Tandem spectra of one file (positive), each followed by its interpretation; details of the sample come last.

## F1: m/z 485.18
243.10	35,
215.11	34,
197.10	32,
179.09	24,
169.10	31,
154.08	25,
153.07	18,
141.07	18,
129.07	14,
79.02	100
Best ion formula, uncertain: C26H29O9+. A better scan would help confirm this. Confidence 0.85. Observed at 163 s.

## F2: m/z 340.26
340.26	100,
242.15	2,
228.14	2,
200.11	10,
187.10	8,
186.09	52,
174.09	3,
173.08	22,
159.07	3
Fragments: 200.11 C13H14NO+, 186.09 C12H12NO+. C23H34NO+; most likely C23H33NO as [M+H]+. No structure assigned. Confidence 0.99. Observed at 260 s.
Candidates for C23H33NO [M+H]+, with the chance of each: 1-methyl-2-[(Z)-tridec-7-enyl]quinolin-4-one, CCCCCC=CCCCCCCc1cc(=O)c2ccccc2n1C (30%) | other (70%)

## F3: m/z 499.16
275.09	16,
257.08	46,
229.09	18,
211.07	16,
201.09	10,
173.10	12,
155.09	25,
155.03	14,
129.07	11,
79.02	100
Best ion formula, uncertain: C26H27O10+. Another ion of the same compound would help confirm this. Confidence 0.57. Observed at 164 s.

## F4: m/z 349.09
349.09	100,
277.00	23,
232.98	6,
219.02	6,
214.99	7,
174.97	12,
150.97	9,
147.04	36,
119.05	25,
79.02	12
The ion is C15H18NaO8+. Another ion of the same compound would help confirm this. Observed at 120 s.

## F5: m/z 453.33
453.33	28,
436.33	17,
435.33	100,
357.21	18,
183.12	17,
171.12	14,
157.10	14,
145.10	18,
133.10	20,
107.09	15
Fragments: 435.33 C30H43O2+, 183.12 C14H15+, 133.10 C10H13+. Best ion formula, uncertain: C30H45O3+. Confidence 0.89. Observed at 176 s.

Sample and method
Mass spectrometer: Maxis II HD Bruker q-TOF
Study design: A library of pure natural product standards isolated from various species was analyzed by untargeted LC-MS/MS in positive ion mode to build spectral libraries. of 96-well plates were pooled by column, and blank runs are included.
This injection: run type: standard
Project: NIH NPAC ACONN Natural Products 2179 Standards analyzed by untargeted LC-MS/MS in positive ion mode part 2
